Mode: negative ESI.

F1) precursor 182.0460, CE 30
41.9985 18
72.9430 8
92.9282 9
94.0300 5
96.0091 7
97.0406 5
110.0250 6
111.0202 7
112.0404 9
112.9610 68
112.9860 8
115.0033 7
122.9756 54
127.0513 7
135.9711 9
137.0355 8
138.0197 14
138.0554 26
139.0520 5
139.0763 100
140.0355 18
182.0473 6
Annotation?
Best ion formula, uncertain: C8H8NO4-. This ion alone may not settle the call. Some main peaks are unassigned, so the spectrum may be mixed. The spectrum may be mixed. Retention 2.7 min.

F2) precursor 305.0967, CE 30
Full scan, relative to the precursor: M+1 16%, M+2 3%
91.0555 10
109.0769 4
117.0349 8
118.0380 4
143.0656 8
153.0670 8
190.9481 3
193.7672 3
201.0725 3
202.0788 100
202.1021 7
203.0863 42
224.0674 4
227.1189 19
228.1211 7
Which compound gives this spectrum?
Small ions: 153.0670 C7H9N2O2-, 91.0555 C7H7-. No formula scored well. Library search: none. Retention 2.7 min.

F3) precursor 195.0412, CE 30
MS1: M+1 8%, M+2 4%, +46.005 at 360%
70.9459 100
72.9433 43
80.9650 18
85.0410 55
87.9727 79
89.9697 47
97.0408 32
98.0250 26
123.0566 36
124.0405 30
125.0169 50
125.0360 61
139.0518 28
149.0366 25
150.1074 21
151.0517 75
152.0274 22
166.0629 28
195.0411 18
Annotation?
The ion is C8H7N2O4-. This ion alone may not settle the call. Some main peaks are unassigned, so the spectrum may be mixed. Retention 2.8 min.

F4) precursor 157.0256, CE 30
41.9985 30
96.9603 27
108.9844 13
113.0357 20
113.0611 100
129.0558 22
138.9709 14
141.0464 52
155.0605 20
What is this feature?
Small ions: 113.0357 C4H5N2O2-. No formula scored well. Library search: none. The spectrum may be mixed. Retention 2.7 min.

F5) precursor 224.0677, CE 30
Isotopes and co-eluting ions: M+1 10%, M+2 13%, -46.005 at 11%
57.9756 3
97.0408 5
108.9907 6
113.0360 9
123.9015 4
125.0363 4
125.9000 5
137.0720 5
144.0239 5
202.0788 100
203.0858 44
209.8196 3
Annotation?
Best ion formula, uncertain: C9H10N3O4-. This ion alone may not settle the call. Some main peaks are unassigned, so the spectrum may be mixed. Retention 2.7 min.

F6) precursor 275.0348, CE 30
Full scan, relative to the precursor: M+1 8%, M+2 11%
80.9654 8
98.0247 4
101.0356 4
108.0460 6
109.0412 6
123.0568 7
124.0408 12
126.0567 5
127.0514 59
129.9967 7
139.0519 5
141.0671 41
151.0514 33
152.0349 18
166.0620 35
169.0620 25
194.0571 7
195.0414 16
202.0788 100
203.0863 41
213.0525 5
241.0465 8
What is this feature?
Small ions: 169.0620 C7H9N2O3-, 152.0349 C7H6NO3-, 141.0671 C6H9N2O2-, 127.0514 C5H7N2O2-, 123.0568 C6H7N2O-. No formula scored well. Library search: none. Retention 2.7 min.

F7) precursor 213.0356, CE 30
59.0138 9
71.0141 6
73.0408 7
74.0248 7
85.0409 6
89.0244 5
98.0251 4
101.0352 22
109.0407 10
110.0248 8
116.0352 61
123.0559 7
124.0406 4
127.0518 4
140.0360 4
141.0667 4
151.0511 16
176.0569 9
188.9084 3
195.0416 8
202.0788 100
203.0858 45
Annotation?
Small ions: 110.0248 C5H4NO2-, 109.0407 C5H5N2O-, 85.0409 C3H5N2O-, 74.0248 C2H4NO2-, 73.0408 C2H5N2O-, 71.0141 C3H3O2-, 59.0138 C2H3O2-. No formula scored well. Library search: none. The spectrum may be mixed. Retention 2.7 min.

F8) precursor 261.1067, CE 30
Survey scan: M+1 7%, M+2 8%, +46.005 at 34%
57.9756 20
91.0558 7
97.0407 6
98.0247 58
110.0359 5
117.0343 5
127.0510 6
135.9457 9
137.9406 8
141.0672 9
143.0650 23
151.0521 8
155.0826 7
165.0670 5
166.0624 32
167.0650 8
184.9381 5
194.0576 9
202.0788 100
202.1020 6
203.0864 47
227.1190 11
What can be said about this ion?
Neutral losses: H2S to 227.1190. Small ions: 97.0407 C4H5N2O-. No formula scored well. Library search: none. Retention 2.7 min.

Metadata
Mass spectrometer: Thermo Orbitrap Exploris 120
Run type: pooled QC
Run details: chromatography: HILIC; ACQUITY UPLC BEH Amide (150 x 2.1 mm, 1.7 μm); material: Tumor cells
Dataset: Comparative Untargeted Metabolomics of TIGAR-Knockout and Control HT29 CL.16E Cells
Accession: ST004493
